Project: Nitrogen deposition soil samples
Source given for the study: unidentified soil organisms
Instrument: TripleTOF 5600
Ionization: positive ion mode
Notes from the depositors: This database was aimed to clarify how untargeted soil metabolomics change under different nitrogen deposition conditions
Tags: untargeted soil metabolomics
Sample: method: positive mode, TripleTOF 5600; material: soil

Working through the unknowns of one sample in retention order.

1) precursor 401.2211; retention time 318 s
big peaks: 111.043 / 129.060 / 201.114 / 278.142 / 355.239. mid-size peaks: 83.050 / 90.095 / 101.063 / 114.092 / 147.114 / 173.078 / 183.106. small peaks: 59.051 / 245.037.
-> Ion formula probably C20H33O8+. A better scan would help confirm this.

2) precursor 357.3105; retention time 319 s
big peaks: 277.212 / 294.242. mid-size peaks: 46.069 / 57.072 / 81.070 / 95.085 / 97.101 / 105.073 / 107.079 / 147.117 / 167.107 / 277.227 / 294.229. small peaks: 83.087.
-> Small ions: 97.101 C7H13+, 83.087 C6H11+, 81.070 C6H9+. No formula scored well. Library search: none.

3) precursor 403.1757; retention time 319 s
big peaks: 119.049 [C8H7O+]. mid-size peaks: 91.054 [C7H7+] / 265.110 [C14H17O5+] / 283.117 [C14H19O6+]. small peaks: 69.035 / 81.034 / 83.050 / 85.026 / 93.031 / 93.069 [C7H9+] / 111.047 / 129.054 [C6H9O3+] / 171.134 / 279.125.
-> Ion C22H27O7+, likely [M+H]+ of C22H26O7; structure open. Likely class: Benzene and substituted derivatives.

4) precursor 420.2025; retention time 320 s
big peaks: 119.049 [C8H7O+] / 283.116 [C14H19O6+]. mid-size peaks: 265.104. small peaks: 65.040 / 69.034 / 81.033 / 91.055 [C7H7+] / 93.069 / 129.054 [C6H9O3+] / 137.061 [C8H9O2+] / 147.065 / 352.246.
-> Ion C22H30NO7+, likely [M+NH4]+ of C22H26O7; structure open.

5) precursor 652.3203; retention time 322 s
big peaks: 69.035 [C4H5O+] / 155.070 [C8H11O3+] / 345.152 / 549.245 / 635.282. mid-size peaks: 241.107 [C12H17O5+] / 259.117 [C12H19O6+] / 291.145 [C13H23O7+] / 325.180 [C21H25O3+] / 328.200 [C13H30NO8+]. small peaks: 101.061 / 101.069 / 177.056 [C10H9O3+] / 187.094.
-> Ion formula probably C29H50NO15+. Likely class: Carboxylic acids and derivatives. A better scan would help confirm this.

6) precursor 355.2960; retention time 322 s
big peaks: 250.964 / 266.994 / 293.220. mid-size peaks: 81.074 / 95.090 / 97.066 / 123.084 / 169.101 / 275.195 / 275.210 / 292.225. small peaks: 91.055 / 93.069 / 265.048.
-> Ion formula probably C20H39N2O3+. This ion alone may not settle the call.

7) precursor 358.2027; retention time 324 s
big peaks: 80.050 [C5H6N+]. mid-size peaks: 46.069 / 81.072 / 93.071 [C7H9+] / 119.054 / 341.094. small peaks: 91.057 / 97.103 / 105.073 / 119.092 / 121.102 [C9H13+] / 147.116 [C11H15+] / 278.217 / 295.250.
-> Ion formula probably C21H28NO4+.

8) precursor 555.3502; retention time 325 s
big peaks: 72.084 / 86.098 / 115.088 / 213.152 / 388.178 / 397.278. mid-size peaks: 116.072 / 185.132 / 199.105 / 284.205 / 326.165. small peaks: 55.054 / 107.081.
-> Small ions: 116.072 C5H10NO2+, 115.088 C5H11N2O+, 107.081 C3H11N2O2+, 86.098 C5H12N+, 55.054 C4H7+. Possible markers: 86.098 (leucine or isoleucine immonium). No formula scored well. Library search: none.

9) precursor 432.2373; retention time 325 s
big peaks: 105.070 [C8H9+] / 387.177. mid-size peaks: 46.069 / 121.065 [C8H9O+] / 267.123 [C14H19O5+] / 432.237 [precursor]. small peaks: 69.035 / 93.070 [C7H9+] / 119.050 [C8H7O+] / 129.056 [C6H9O3+] / 147.067 [C6H11O4+] / 281.084 / 302.183 / 376.261.
-> Ion formula probably C24H34NO6+.

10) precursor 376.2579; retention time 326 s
big peaks: 376.257 [precursor]. mid-size peaks: 293.184 / 302.185 [C17H24N3O2+ (loss of C4H10O)]. small peaks: 57.071 [C4H9+] / 125.070 [C6H9N2O+] / 126.055 [C6H8NO2+] / 191.117 [C11H15N2O+] / 208.146 / 209.128 [C11H17N2O2+] / 218.128 [C12H16N3O+] / 219.111 / 275.173 [C16H23N2O2+] / 292.198 / 358.251 [C21H32N3O2+ (loss of H2O)].
-> [M+H]+ of C21H33N3O3; best candidate, uncertain: CC(C)(C)C(=O)Nc1cc(NC(=O)C(C)(C)C)cc(NC(=O)C(C)(C)C)c1. Likely class: Benzene and substituted derivatives.
Candidates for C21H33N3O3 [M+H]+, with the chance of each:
- 69% CC(C)(C)C(=O)Nc1cc(NC(=O)C(C)(C)C)cc(NC(=O)C(C)(C)C)c1
- 31% not listed

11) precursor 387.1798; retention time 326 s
big peaks: 105.070 [C8H9+]. mid-size peaks: 93.071 [C7H9+] / 121.065 [C8H9O+]. small peaks: 69.035 / 77.040 [C6H5+] / 79.056 [C6H7+] / 85.030 / 91.056 / 103.055 [C8H7+] / 111.045 / 119.049 / 129.056 / 147.066 / 387.183 [precursor].
-> [M+H]+ of C22H26O6; best candidate, uncertain: Cc1ccc(C2OC3COC(c4ccc(C)cc4)OC3C(C(O)CO)O2)cc1.
Candidates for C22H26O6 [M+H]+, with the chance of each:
- 50% Cc1ccc(C2OC3COC(c4ccc(C)cc4)OC3C(C(O)CO)O2)cc1
- 5% Cc1ccc(C2OCC(C3OC(c4ccc(C)cc4)OC3C(O)CO)O2)cc1
- 4% Cc1ccc(C2OCC(C(O)C(O)C3COC(c4ccc(C)cc4)O3)O2)cc1
- 41% not listed

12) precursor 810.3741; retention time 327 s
big peaks: 425.136. mid-size peaks: 69.035 / 155.070 [C8H11O3+] / 241.109 [C12H17O5+] / 259.116 [C12H19O6+] / 345.157 [C16H25O8+] / 376.259 / 431.190 / 435.326 [C30H43O2+] / 603.254 [C24H43O17+] / 810.364. small peaks: 327.145 [C16H23O7+] / 387.189 [C15H31O11+] / 517.228 [C24H37O12+].
-> [M+NH4]+ of C36H56O19, probably CC(O)CC(=O)OC(C)CC(=O)OC(C)CC(=O)OC(C)CC(=O)OC(C)CC(=O)OC(C)CC(=O)OC(C)CC(=O)OC(C)CC(=O)OC(C)CC(=O)O.
Candidates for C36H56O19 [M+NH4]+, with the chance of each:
- 71% CC(O)CC(=O)OC(C)CC(=O)OC(C)CC(=O)OC(C)CC(=O)OC(C)CC(=O)OC(C)CC(=O)OC(C)CC(=O)OC(C)CC(=O)OC(C)CC(=O)O
- 29% not listed

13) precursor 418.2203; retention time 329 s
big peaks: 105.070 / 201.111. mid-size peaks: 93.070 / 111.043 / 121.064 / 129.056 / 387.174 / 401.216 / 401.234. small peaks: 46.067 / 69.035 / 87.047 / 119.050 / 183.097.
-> Small ions: 105.070 C8H9+, 93.070 C7H9+. No formula scored well. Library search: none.

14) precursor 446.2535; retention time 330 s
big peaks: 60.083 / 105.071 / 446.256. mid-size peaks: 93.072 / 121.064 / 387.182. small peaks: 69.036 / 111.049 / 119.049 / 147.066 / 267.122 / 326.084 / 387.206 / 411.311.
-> Losses from the precursor: C3H9N to 387.182. Small ions: 105.071 C8H9+. No formula scored well. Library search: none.

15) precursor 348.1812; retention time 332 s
big peaks: 98.984 / 107.049 [C7H7O+] / 133.064 [C9H9O+] / 163.076 [C10H11O2+] / 295.228. mid-size peaks: 93.071 [C7H9+] / 99.080 [C6H11O+] / 105.071 [C8H9+] / 121.063 / 145.061 / 169.126 / 171.115 / 181.090 / 277.214.
-> Ion formula C19H26NO5+; adduct and structure open. A better scan would help confirm this.

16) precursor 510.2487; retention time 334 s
big peaks: 105.070 [C8H9+] / 107.050 [C7H7O+] / 133.062 / 145.065 [C10H9O+] / 163.076 [C10H11O2+] / 189.096 / 510.255 [precursor]. mid-size peaks: 91.056 [C7H7+] / 119.048 [C8H7O+] / 131.047 / 159.076 / 181.088 [C10H13O3+] / 256.188 / 475.221.
-> Ion formula probably C29H36NO7+.

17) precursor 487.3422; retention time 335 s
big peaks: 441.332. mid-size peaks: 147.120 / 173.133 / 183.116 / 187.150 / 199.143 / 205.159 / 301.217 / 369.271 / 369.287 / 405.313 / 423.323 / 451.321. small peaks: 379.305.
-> Ion formula C30H47O5+; adduct and structure open.

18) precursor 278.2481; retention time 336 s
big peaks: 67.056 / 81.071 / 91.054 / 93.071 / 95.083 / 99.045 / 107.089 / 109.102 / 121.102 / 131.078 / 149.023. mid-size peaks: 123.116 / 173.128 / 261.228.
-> Ion formula C18H32NO+; adduct and structure open. Much of the strong signal is not assigned to this ion.

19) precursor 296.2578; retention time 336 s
big peaks: 57.072 / 67.056 [C5H7+] / 79.056 [C6H7+] / 81.072 / 83.088 / 89.060 / 91.055 [C7H7+] / 93.069 [C7H9+] / 95.087 [C7H11+] / 107.086 [C8H11+] / 121.101 [C9H13+] / 127.112 [C8H15O+] / 261.217 / 279.229.
-> Ion formula probably C18H34NO2+.

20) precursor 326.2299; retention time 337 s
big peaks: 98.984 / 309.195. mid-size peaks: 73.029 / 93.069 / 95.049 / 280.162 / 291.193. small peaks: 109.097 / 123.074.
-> Ion formula probably C18H32NO4+. A better scan would help confirm this.

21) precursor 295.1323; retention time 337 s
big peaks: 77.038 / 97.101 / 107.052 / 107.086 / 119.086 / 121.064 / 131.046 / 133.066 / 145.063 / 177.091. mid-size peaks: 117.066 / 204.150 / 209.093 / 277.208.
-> Small ions: 107.086 C8H11+, 97.101 C7H13+. No formula scored well. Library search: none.

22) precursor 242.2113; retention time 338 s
big peaks: 67.056 / 81.070 [C6H9+] / 95.087 [C7H11+]. mid-size peaks: 41.042 / 69.070 [C5H9+] / 79.054 [C6H7+] / 91.061 / 93.071 [C7H9+] / 97.101 [C7H13+] / 97.973 / 109.107 / 119.087 [C9H11+] / 121.105 / 123.118 [C9H15+].
-> Ion formula C14H28NO2+; adduct and structure open.

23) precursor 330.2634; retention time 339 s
big peaks: 105.071 [C8H9+] / 107.049 [C7H7O+] / 121.066 [C8H9O+] / 133.065 [C9H9O+] / 163.074. mid-size peaks: 91.055 [C7H7+] / 145.065 [C10H9O+] / 147.080 [C10H11O+] / 155.106 [C9H15O2+] / 159.081 [C11H11O+] / 172.135 [C9H18NO2+] / 177.096 / 189.093 / 237.092.
-> Ion formula probably C18H36NO4+.

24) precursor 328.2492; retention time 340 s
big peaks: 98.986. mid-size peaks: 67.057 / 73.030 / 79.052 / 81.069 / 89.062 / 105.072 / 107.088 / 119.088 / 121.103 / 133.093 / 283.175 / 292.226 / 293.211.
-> Ion formula probably C18H34NO4+. Much of the strong signal is not assigned to this ion.

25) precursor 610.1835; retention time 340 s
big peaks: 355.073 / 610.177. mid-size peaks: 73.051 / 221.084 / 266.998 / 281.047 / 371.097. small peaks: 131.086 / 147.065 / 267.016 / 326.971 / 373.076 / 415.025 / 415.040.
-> Reads as siloxane background ion. A better scan would help confirm this.

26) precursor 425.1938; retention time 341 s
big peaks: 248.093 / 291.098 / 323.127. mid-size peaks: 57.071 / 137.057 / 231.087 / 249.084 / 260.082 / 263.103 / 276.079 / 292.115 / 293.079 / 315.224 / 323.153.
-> Ion formula probably C25H29O6+. A better scan would help confirm this.

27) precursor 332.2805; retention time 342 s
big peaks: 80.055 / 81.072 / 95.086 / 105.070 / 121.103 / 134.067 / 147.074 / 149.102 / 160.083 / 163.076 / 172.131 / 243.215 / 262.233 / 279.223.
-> Ion formula C18H38NO4+; adduct and structure open. A better scan would help confirm this.

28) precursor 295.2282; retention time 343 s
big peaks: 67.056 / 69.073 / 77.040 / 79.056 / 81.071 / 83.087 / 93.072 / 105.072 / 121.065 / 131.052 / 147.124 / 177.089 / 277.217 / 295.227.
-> Ion formula C18H31O3+; adduct and structure open. Much of the strong signal is not assigned to this ion.

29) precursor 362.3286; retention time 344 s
big peaks: 300.290 [C18H38NO2+ (loss of C2H6O2)] / 362.327 [precursor]. mid-size peaks: 256.265 [C16H34NO+]. small peaks: 43.058 / 70.068 / 71.087 / 84.083 / 88.076 / 102.093 / 132.103 [C6H14NO2+] / 146.117 [C7H16NO2+] / 212.239 / 238.258 / 344.317 [C20H42NO3+ (loss of H2O)].
-> [M+H]+ of C20H43NO4; a weak lead is CCCCCCCCCCCCN(CCOCCO)CCOCCO or something close to it. Likely class: Organonitrogen compounds.
Candidates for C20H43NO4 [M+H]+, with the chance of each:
- 55% CCCCCCCCCCCCN(CCOCCO)CCOCCO
- 45% not listed
